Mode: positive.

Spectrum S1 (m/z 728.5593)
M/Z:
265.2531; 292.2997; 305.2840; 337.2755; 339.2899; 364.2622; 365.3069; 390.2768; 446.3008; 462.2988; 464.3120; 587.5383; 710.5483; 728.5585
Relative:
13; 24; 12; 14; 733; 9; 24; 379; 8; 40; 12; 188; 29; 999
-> Tentatively the lipid PE O-36:3 (C41H78NO7P, [M+H]+). Estimated probability 0.56. RT = 433 s.
Peaks:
- m/z 339.2899 C21H39O3+
- m/z 390.2768 C20H41NO4P+
- m/z 462.2988 C23H45NO6P+
- m/z 587.5383 C39H71O3+
- m/z 728.5585 C41H79NO7P+ precursor

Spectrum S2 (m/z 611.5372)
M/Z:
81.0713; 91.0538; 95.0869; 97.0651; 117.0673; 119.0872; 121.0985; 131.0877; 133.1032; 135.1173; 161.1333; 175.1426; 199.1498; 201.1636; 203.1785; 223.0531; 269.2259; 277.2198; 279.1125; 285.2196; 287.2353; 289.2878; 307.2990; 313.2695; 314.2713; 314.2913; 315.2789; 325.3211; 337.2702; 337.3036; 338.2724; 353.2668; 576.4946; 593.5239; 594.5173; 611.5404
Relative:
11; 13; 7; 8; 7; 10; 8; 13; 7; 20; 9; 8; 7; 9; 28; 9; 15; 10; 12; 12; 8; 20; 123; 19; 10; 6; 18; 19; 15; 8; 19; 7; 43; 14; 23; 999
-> Low-mass fragments fit 161.1333 C12H17+, 135.1173 C10H15+, 91.0538 C7H7+. RT = 439 s

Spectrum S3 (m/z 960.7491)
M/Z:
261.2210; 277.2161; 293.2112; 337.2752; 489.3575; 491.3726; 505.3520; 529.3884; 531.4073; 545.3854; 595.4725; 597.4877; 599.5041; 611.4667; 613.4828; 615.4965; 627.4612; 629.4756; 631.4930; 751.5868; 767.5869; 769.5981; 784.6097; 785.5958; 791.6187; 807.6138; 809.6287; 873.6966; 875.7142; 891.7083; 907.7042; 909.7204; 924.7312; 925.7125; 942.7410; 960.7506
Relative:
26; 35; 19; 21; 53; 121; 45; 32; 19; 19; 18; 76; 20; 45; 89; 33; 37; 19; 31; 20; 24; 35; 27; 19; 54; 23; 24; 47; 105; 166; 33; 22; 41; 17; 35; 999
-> Precursor loses H2O to 942.7410, H2O + NH3 to 925.7125, 2 H2O to 924.7312. RT = 442 s

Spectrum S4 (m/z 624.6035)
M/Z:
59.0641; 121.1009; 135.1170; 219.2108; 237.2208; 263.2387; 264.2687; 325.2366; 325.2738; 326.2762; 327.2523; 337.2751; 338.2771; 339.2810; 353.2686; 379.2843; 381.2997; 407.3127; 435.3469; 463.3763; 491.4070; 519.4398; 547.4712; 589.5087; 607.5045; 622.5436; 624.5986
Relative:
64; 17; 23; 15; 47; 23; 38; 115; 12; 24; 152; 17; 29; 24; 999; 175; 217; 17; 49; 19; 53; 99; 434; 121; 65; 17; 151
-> Likely inorganic or metal-containing ion. This scan alone may not settle the call. Estimated probability 0.78. RT = 446 s

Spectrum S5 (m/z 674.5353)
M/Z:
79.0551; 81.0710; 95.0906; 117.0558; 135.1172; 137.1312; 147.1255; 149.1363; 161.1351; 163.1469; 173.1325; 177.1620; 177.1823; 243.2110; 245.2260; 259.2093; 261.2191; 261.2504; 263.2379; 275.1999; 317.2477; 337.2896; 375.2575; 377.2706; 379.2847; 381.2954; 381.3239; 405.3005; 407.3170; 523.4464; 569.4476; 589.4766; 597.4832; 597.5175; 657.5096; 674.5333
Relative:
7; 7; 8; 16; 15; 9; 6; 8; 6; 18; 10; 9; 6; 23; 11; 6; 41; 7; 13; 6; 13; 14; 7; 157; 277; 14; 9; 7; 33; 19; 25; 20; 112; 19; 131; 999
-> Tentative composition C41H72NO6+. RT = 447 s.
Peaks:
- m/z 135.1172 C10H15+
- m/z 243.2110 C18H27+
- m/z 263.2379 C18H31O+
- m/z 317.2477 C21H33O2+
- m/z 337.2896 C25H37+
- m/z 377.2706 C23H37O4+
- m/z 379.2847 C23H39O4+
- m/z 407.3170 C25H43O4+
- m/z 657.5096 C41H69O6+
- m/z 674.5333 C41H72NO6+ precursor

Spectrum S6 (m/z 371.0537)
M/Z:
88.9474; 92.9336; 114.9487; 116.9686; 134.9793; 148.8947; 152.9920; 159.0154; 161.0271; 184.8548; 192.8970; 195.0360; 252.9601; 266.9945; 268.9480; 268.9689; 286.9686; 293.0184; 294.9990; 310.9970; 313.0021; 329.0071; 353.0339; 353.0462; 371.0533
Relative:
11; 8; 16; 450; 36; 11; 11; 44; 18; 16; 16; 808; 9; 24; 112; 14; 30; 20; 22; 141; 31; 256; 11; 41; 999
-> Likely metal adduct ion. Estimated probability 0.78. RT = 448 s

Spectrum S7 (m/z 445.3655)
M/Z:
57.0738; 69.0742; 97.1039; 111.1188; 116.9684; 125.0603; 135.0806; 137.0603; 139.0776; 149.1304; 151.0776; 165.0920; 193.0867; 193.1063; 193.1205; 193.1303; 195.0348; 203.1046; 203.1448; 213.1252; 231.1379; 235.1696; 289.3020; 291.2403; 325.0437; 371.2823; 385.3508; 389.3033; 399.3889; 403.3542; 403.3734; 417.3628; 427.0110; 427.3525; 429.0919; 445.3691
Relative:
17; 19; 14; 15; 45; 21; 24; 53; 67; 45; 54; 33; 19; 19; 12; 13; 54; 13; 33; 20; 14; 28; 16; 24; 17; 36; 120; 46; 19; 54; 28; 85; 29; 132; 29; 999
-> Tentative composition C29H49O3+. This scan alone may not settle the call. RT = 449 s

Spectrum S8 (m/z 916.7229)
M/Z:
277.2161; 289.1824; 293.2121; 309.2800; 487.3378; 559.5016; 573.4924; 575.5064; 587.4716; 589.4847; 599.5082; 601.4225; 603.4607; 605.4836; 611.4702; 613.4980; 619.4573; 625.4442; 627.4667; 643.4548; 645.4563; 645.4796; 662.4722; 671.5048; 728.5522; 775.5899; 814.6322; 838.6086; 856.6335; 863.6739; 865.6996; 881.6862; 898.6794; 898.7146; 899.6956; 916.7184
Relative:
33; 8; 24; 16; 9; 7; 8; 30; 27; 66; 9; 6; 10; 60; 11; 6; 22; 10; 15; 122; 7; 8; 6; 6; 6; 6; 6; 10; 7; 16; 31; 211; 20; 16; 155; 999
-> Tentative composition C55H98NO9+. Estimated probability 0.81. RT = 450 s.
Peaks:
- m/z 277.2161 C18H29O2+
- m/z 293.2121 C18H29O3+
- m/z 309.2800 C20H37O2+
- m/z 487.3378 C37H43+
- m/z 589.4847 C37H65O5+
- m/z 603.4607 C37H63O6+
- m/z 611.4702 C39H63O5+
- m/z 619.4573 C37H63O7+
- m/z 627.4667 C39H63O6+
- m/z 643.4548 C39H63O7+
- m/z 863.6739 C55H91O7+
- m/z 865.6996 C51H95NO9+•
- m/z 881.6862 C55H93O8+
- m/z 898.7146 C55H96NO8+
- m/z 899.6956 C55H95O9+
- m/z 916.7184 C55H98NO9+ precursor

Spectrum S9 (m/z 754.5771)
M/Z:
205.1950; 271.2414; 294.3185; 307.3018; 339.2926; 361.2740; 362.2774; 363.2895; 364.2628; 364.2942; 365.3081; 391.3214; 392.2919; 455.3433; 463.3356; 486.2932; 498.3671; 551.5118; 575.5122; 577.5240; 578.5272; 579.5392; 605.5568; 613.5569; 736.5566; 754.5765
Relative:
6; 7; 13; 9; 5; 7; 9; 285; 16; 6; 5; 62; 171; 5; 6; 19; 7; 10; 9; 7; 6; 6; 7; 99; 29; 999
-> Tentatively the lipid PE O-38:4 (C43H80NO7P, [M+H]+). Estimated probability 0.59. RT = 452 s.
Peaks:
- m/z 363.2895 C23H39O3+
- m/z 391.3214 C25H43O3+
- m/z 392.2919 C20H43NO4P+
- m/z 613.5569 C41H73O3+
- m/z 754.5765 C43H81NO7P+ precursor

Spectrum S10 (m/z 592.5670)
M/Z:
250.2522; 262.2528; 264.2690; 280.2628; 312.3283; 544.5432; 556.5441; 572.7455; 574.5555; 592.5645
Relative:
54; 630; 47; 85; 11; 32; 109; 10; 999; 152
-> Tentatively the lipid Cer 38:2;O2 (C38H73NO3, [M+H]+). Estimated probability 0.59. RT = 454 s.
Peaks:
- m/z 250.2522 C17H32N+
- m/z 262.2528 C18H32N+
- m/z 264.2690 C18H34N+
- m/z 280.2628 C18H34NO+
- m/z 556.5441 C38H70NO+
- m/z 574.5555 C38H72NO2+
- m/z 592.5645 C38H74NO3+ precursor

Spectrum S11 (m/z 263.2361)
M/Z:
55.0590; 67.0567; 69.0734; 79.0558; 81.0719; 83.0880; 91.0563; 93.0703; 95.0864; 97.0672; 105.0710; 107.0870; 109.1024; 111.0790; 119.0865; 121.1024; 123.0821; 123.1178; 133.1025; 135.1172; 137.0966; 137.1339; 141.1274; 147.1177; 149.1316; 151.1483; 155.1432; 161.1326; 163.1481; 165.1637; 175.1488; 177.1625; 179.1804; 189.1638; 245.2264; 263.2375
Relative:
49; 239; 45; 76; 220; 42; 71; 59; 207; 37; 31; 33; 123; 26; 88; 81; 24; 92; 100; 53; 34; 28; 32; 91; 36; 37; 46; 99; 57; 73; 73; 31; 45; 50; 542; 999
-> The ion is C18H31O+. Likely class: Fatty Acyls. Estimated probability 1.00. RT = 456 s.
Peaks:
- m/z 93.0703 C7H9+
- m/z 95.0864 C7H11+
- m/z 105.0710 C8H9+
- m/z 119.0865 C9H11+
- m/z 123.1178 C9H15+
- m/z 135.1172 C10H15+
- m/z 137.0966 C9H13O+
- m/z 141.1274 C9H17O+
- m/z 147.1177 C11H15+
- m/z 151.1483 C11H19+
- m/z 155.1432 C10H19O+
- m/z 161.1326 C12H17+
- m/z 163.1481 C12H19+
- m/z 165.1637 C12H21+
- m/z 175.1488 C13H19+
- m/z 179.1804 C13H23+
- m/z 189.1638 C14H21+
- m/z 245.2264 C18H29+
- m/z 263.2375 C18H31O+ precursor

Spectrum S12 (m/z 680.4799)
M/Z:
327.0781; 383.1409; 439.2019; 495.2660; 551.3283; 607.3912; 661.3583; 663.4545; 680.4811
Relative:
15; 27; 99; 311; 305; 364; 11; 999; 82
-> Likely Tris(2,4-di-tert-butylphenyl)phosphate, CC(C)(C)c1ccc(OP(=O)(Oc2ccc(C(C)(C)C)cc2C(C)(C)C)Oc2ccc(C(C)(C)C)cc2C(C)(C)C)c(C(C)(C)C)c1 (C42H63O4P, [M+NH4]+). Likely class: Organic phosphoric acids and derivatives. Estimated probability 0.73. RT = 457 s.
Peaks:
- m/z 439.2019 C26H32O4P+
- m/z 495.2660 C30H40O4P+
- m/z 551.3283 C34H48O4P+
- m/z 607.3912 C38H56O4P+
- m/z 663.4545 C42H64O4P+
- m/z 680.4811 C42H67NO4P+ precursor
Chance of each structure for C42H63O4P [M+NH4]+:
- Tris(2,4-di-tert-butylphenyl)phosphate, CC(C)(C)c1ccc(OP(=O)(Oc2ccc(C(C)(C)C)cc2C(C)(C)C)Oc2ccc(C(C)(C)C)cc2C(C)(C)C)c(C(C)(C)C)c1, p=0.73
- tris(3,5-ditert-butylphenyl) phosphate, CC(C)(C)c1cc(OP(=O)(Oc2cc(C(C)(C)C)cc(C(C)(C)C)c2)Oc2cc(C(C)(C)C)cc(C(C)(C)C)c2)cc(C(C)(C)C)c1, p=0.04
- other, p=0.23

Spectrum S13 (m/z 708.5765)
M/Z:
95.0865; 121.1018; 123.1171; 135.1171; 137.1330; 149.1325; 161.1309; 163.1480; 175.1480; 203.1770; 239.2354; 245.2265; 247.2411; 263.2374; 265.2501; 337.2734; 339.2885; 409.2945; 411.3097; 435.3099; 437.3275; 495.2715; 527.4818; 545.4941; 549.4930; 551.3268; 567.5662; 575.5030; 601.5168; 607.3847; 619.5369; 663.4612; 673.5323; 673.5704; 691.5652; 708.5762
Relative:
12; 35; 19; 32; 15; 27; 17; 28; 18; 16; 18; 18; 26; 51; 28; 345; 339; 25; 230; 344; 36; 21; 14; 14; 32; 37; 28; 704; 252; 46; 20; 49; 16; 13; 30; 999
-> Tentative composition C42H78NO7+. Estimated probability 0.59. RT = 459 s.
Peaks:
- m/z 121.1018 C9H13+
- m/z 135.1171 C10H15+
- m/z 263.2374 C18H31O+
- m/z 337.2734 C21H37O3+
- m/z 339.2885 C21H39O3+
- m/z 411.3097 C24H43O5+
- m/z 435.3099 C26H43O5+
- m/z 437.3275 C26H45O5+
- m/z 575.5030 C37H67O4+
- m/z 601.5168 C39H69O4+
- m/z 708.5762 C42H78NO7+ precursor

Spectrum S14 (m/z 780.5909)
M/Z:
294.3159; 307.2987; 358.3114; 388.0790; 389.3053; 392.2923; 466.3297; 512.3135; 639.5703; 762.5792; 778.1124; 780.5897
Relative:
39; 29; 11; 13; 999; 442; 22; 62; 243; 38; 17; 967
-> Tentatively the lipid PE O-40:5 (C45H82NO7P, [M+H]+). Estimated probability 0.52. RT = 459 s.
Peaks:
- m/z 389.3053 C25H41O3+
- m/z 392.2923 C20H43NO4P+
- m/z 512.3135 C27H47NO6P+
- m/z 639.5703 C43H75O3+
- m/z 780.5897 C45H83NO7P+ precursor

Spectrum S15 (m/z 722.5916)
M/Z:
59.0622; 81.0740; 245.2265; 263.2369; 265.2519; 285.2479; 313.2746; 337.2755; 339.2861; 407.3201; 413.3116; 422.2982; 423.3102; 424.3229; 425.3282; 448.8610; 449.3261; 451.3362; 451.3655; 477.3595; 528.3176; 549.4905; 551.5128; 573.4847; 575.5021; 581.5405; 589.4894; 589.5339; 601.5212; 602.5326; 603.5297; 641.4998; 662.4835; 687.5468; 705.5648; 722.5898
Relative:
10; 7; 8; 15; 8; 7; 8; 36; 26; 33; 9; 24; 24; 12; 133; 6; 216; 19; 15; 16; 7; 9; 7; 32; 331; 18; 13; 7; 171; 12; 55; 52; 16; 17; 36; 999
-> Tentative composition C43H80NO7+. RT = 461 s.
Peaks:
- m/z 263.2369 C18H31O+
- m/z 337.2755 C21H37O3+
- m/z 423.3102 C25H43O5+
- m/z 425.3282 C25H45O5+
- m/z 449.3261 C27H45O5+
- m/z 451.3655 C24H51O7+
- m/z 477.3595 C29H49O5+
- m/z 575.5021 C37H67O4+
- m/z 601.5212 C39H69O4+
- m/z 705.5648 C43H77O7+
- m/z 722.5898 C43H80NO7+ precursor

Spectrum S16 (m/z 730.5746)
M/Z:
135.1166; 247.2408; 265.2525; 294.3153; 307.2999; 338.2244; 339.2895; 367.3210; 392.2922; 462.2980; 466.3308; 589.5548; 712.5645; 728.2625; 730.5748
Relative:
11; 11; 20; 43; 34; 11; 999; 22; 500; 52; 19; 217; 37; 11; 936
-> Tentatively the lipid PE O-36:2 (C41H80NO7P, [M+H]+). Estimated probability 0.55. RT = 461 s.
Peaks:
- m/z 294.3153 C20H40N+
- m/z 339.2895 C21H39O3+
- m/z 392.2922 C20H43NO4P+
- m/z 462.2980 C23H45NO6P+
- m/z 589.5548 C39H73O3+
- m/z 730.5748 C41H81NO7P+ precursor

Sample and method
Study organism: Homo sapiens/Rattus norvegicus
Method: QTOF positive mode
Study: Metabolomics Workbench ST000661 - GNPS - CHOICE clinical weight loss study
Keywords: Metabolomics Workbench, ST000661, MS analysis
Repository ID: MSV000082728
